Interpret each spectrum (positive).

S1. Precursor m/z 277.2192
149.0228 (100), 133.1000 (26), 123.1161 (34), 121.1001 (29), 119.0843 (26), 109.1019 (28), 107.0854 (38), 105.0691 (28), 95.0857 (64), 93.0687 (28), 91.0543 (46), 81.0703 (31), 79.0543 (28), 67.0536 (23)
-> Ion formula C18H29O2+; adduct and structure open. Confidence 1.00. Retention 10.1 min.
Peak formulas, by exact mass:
  67.0536: C5H7+
  79.0543: C6H7+
  81.0703: C6H9+
  91.0543: C7H7+
  93.0687: C7H9+
  95.0857: C7H11+
  105.0691: C8H9+
  107.0854: C8H11+
  109.1019: C8H13+
  119.0843: C9H11+
  121.1001: C9H13+
  123.1161: C9H15+
  133.1000: C10H13+

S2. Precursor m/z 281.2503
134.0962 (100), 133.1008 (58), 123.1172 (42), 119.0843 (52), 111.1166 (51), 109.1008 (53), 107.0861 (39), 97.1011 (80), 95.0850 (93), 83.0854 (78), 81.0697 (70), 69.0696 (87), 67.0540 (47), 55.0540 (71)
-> Ion formula C18H33O2+; adduct and structure open. Confidence 1.00. Retention 10.3 min.
Peak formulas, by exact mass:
  55.0540: C4H7+
  67.0540: C5H7+
  69.0696: C5H9+
  81.0697: C6H9+
  83.0854: C6H11+
  95.0850: C7H11+
  97.1011: C7H13+
  107.0861: C8H11+
  109.1008: C8H13+
  111.1166: C8H15+
  119.0843: C9H11+
  123.1172: C9H15+
  133.1008: C10H13+

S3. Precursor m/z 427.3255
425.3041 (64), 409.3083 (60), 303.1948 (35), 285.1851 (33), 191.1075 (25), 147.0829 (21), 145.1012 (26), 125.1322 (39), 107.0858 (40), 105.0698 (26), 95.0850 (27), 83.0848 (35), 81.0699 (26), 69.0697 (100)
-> Ion C28H43O3+, likely [M+H]+ of C28H42O3; structure open. Class: Steroids and steroid derivatives. Confidence 0.77. Retention 10.4 min.
Peak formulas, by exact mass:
  69.0697: C5H9+
  81.0699: C6H9+
  83.0848: C6H11+
  95.0850: C7H11+
  105.0698: C8H9+
  107.0858: C8H11+
  125.1322: C9H17+
  145.1012: C11H13+
  191.1075: C12H15O2+
  285.1851: C19H25O2+
  303.1948: C19H27O3+
  409.3083: C28H41O2+ loss of H2O
Structure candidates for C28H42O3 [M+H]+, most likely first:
  5,8-Epidioxyergosta-6,9(11),22-trien-3-ol, CC(C)C(C)C=CC(C)C1CCC2C34C=CC5(CC(O)CCC5(C)C3=CCC12C)OO4: 7%
  CC(C)C(C)C=CC(C)C1CCC2C3C(=O)C4OC45CC(O)CCC5(C)C3=CCC12C: 6%
  not listed: 87%

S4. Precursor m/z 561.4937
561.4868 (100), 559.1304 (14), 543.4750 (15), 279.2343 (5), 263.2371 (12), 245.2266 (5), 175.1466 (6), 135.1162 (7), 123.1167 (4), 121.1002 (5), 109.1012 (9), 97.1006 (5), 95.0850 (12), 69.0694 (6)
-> Tentative composition C36H65O4+. Confidence 0.83. Retention 10.4 min.
Peak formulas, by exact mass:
  69.0694: C5H9+
  95.0850: C7H11+
  97.1006: C7H13+
  109.1012: C8H13+
  121.1002: C9H13+
  123.1167: C9H15+
  135.1162: C10H15+
  175.1466: C13H19+
  245.2266: C18H29+
  263.2371: C18H31O+
  543.4750: C36H63O3+ loss of H2O
  561.4868: C36H65O4+ precursor

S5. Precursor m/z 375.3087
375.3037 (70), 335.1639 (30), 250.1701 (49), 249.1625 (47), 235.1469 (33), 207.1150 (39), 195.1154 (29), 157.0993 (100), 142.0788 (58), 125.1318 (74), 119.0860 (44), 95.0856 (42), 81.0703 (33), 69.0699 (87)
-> Tentative composition C28H39+. A better scan would help confirm this. Retention 10.5 min.

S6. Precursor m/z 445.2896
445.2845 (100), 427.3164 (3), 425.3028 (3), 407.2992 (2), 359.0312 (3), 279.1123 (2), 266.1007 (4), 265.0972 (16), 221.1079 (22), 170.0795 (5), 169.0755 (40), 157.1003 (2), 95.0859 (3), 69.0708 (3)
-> By mass alone: 157.1003 C12H13+, 95.0859 C7H11+, 69.0708 C5H9+. Formula: undetermined. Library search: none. Retention 10.5 min.

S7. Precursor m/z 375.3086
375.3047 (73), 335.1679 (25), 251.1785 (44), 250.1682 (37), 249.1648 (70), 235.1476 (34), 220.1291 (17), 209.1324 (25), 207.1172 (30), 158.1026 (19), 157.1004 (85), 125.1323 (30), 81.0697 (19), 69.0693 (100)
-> Tentative composition C28H39+. Confidence 0.82. Retention 10.5 min.
Peak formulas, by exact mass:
  69.0693: C5H9+
  81.0697: C6H9+
  125.1323: C9H17+
  157.1004: C12H13+
  207.1172: C16H15+
  209.1324: C16H17+
  235.1476: C18H19+
  249.1648: C19H21+
  251.1785: C19H23+
  375.3047: C28H39+ precursor

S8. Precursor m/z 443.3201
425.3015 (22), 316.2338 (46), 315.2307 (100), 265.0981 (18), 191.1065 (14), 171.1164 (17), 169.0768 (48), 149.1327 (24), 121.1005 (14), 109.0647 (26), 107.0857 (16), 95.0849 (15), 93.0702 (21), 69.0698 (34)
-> Tentative composition C28H43O4+. Confidence 0.78. Retention 10.6 min.
Peak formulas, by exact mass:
  69.0698: C5H9+
  93.0702: C7H9+
  95.0849: C7H11+
  107.0857: C8H11+
  109.0647: C7H9O+
  121.1005: C9H13+
  149.1327: C11H17+
  171.1164: C13H15+
  191.1065: C12H15O2+
  315.2307: C21H31O2+
  425.3015: C28H41O3+ loss of H2O

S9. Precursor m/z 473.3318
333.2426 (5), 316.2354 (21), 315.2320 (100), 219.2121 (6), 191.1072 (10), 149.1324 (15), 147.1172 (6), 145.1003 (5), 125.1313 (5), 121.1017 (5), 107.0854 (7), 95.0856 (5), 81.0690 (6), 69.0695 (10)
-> Tentative composition C29H45O5+. Confidence 0.81. Retention 10.7 min.
Peak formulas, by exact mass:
  69.0695: C5H9+
  81.0690: C6H9+
  95.0856: C7H11+
  107.0854: C8H11+
  121.1017: C9H13+
  125.1313: C9H17+
  145.1003: C11H13+
  147.1172: C11H15+
  149.1324: C11H17+
  191.1072: C12H15O2+
  315.2320: C21H31O2+
  333.2426: C21H33O3+

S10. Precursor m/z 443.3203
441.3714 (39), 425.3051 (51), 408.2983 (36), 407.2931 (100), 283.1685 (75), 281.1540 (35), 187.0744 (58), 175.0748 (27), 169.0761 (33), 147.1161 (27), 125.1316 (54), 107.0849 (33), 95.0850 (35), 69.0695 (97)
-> Ion C28H43O4+, likely [M+H]+ of C28H42O4; structure open. Confidence 0.86. Retention 10.9 min.
Peak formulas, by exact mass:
  69.0695: C5H9+
  95.0850: C7H11+
  107.0849: C8H11+
  125.1316: C9H17+
  147.1161: C11H15+
  175.0748: C11H11O2+
  187.0744: C12H11O2+
  283.1685: C19H23O2+
  407.2931: C28H39O2+ loss of 2 H2O
  425.3051: C28H41O3+ loss of H2O

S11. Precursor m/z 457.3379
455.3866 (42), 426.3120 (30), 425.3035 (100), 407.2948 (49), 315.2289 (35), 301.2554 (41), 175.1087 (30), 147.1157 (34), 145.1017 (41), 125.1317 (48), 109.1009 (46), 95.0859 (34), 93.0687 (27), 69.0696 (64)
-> Tentative composition C29H45O4+. A better scan would help confirm this. Confidence 0.86. Retention 11.1 min.
Peak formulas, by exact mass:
  69.0696: C5H9+
  93.0687: C7H9+
  95.0859: C7H11+
  109.1009: C8H13+
  125.1317: C9H17+
  145.1017: C11H13+
  147.1157: C11H15+
  407.2948: C28H39O2+ loss of CH6O2
  425.3035: C28H41O3+ loss of CH4O
  426.3120: C28H42O3+•
Structure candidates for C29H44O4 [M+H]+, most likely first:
  COC1C2=CC(=O)CCC2(C)C2CCC3(C)C(=C2C1O)C(O)CC3C(C)C=CC(C)C(C)C: 12%
  not listed: 88%

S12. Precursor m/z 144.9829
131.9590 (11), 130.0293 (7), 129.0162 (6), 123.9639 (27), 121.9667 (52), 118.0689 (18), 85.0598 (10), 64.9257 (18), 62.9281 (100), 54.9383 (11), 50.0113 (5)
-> Likely inorganic or metal-containing ion. Confidence 0.80. Retention 11.2 min.

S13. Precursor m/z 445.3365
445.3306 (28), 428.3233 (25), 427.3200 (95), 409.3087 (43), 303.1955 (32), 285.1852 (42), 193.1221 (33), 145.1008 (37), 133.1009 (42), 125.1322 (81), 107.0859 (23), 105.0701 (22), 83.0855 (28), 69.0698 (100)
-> Ion C28H45O4+, likely [M+H]+ of C28H44O4; structure open. Confidence 0.88. Retention 11.3 min.
Peak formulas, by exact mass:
  69.0698: C5H9+
  83.0855: C6H11+
  105.0701: C8H9+
  107.0859: C8H11+
  125.1322: C9H17+
  133.1009: C10H13+
  145.1008: C11H13+
  193.1221: C12H17O2+
  285.1852: C19H25O2+
  303.1955: C19H27O3+
  409.3087: C28H41O2+ loss of 2 H2O
  427.3200: C28H43O3+ loss of H2O
  445.3306: C28H45O4+ precursor
Structure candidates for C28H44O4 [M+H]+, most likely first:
  3beta,5alpha,9alpha-trihydroxyergosta-7,22-dien-6-one, CC(C)C(C)C=CC(C)C1CCC2C3=CC(=O)C4(O)CC(O)CCC4(C)C3(O)CCC21C: 33%
  CC(C)C(C)C=CC(C)C1CCC2C3(CCC12C)CC(=O)C1(O)CC(O)CCC1(C)C3=O: 8%
  CC(C)C(C)C=CC(C)C1CCC2C1(C)CCC1C23OOC2(C=C3O)CC(O)CCC12C: 7%
  5,9-Epidioxy-3-hydroxyergost-7-en-6-one, CC(C)C(C)CCC(C)C1CCC2C3=CC(=O)C45CC(O)CCC4(C)C3(CCC21C)OO5: 3%
  not listed: 49%

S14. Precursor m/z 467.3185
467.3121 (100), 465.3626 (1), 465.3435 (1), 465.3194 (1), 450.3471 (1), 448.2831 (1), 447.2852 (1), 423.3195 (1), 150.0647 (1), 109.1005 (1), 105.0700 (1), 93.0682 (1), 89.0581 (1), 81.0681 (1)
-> Ion formula C28H44NaO4+; adduct and structure open. Another ion of the same compound would help confirm this. Retention 11.3 min.

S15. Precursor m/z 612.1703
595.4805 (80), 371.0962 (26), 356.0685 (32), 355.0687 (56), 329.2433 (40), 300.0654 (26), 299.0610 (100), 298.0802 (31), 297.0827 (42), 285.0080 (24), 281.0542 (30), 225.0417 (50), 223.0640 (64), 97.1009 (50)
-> By mass alone: 97.1009 C7H13+. Formula: undetermined. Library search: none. Retention 11.4 min.

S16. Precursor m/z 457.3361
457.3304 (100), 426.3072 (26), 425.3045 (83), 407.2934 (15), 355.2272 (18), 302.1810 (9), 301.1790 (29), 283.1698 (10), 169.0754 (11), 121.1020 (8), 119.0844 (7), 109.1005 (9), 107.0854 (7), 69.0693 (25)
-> Ion C29H45O4+, likely [M+H]+ of C29H44O4; structure open. Confidence 0.72. Retention 11.5 min.
Peak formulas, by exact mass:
  69.0693: C5H9+
  107.0854: C8H11+
  109.1005: C8H13+
  119.0844: C9H11+
  121.1020: C9H13+
  283.1698: C19H23O2+
  301.1790: C19H25O3+
  355.2272: C23H31O3+
  407.2934: C28H39O2+ loss of CH6O2
  425.3045: C28H41O3+ loss of CH4O
  457.3304: C29H45O4+ precursor
Structure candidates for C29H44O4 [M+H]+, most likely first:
  Calvatianone, COC(=O)CC12OC3=CC(=O)CCC3(C)C1CCC1(C)C(C(C)C=CC(C)C(C)C)CCC12: 8%
  CCC(C=CC(C)C1CCC2C3CC=C4C(=O)C(O)(C(=O)OC)CC4C3CCC12C)C(C)C: 7%
  not listed: 85%

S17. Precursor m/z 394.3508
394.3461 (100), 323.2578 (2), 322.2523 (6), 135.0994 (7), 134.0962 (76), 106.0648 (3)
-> Tentatively DODPA, CC(C)(C)CC(C)(C)c1ccc(Nc2ccc(C(C)(C)CC(C)(C)C)cc2)cc1 (C28H43N, [M+H]+). Confidence 0.70. Retention 11.5 min.
Peak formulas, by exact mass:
  106.0648: C7H8N+
  134.0962: C9H12N+
  322.2523: C23H32N+ loss of C5H12
  394.3461: C28H44N+ precursor
Structure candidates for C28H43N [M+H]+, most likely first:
  DODPA, CC(C)(C)CC(C)(C)c1ccc(Nc2ccc(C(C)(C)CC(C)(C)C)cc2)cc1: 70%
  CCCCCC(C)(C)c1ccc(Nc2ccc(C(C)(C)CCCCC)cc2)cc1: 12%
  CCC(C)(C)C(C)(C)c1ccc(Nc2ccc(C(C)(C)C(C)(C)CC)cc2)cc1: 4%
  not listed: 14%

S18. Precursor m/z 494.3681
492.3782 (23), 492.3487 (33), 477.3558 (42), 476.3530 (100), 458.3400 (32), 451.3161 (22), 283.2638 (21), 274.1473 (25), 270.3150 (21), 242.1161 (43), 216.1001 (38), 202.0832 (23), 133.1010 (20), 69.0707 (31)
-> Mass differences fit H2O to 476.3530, 2 H2O to 458.3400. By mass alone: 133.1010 C10H13+, 69.0707 C5H9+. Formula: undetermined. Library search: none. Retention 11.7 min.

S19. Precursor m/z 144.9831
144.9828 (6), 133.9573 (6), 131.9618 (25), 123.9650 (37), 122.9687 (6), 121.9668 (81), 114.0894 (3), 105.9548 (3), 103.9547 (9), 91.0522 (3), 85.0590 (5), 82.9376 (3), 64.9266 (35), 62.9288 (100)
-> Likely inorganic or metal-containing ion. Confidence 0.80. Retention 11.8 min.

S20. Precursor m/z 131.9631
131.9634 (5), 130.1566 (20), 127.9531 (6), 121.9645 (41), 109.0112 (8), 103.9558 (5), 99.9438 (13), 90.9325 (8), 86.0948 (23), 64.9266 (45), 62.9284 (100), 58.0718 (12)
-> Likely inorganic or metal-containing ion. Confidence 0.80. Retention 12.1 min.

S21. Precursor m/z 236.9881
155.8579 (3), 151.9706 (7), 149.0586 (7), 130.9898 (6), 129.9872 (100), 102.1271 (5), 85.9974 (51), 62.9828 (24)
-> Likely inorganic or metal-containing ion. Confidence 0.80. Retention 12.2 min.

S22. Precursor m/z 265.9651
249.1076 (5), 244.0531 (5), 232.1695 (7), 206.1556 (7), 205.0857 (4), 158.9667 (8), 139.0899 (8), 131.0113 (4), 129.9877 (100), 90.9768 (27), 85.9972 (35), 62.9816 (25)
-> Likely inorganic or metal-containing ion. Confidence 0.80. Retention 12.3 min.

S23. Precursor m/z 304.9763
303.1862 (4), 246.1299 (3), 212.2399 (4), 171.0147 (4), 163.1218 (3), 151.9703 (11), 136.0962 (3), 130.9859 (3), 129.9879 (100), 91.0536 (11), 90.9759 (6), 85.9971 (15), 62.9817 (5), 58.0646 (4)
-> Likely inorganic or metal-containing ion. Confidence 0.80. Retention 12.3 min.

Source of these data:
Source: Stachybotrys
Instrument: Xevo G2 Q-Tof
Data set: Stachybotrys at
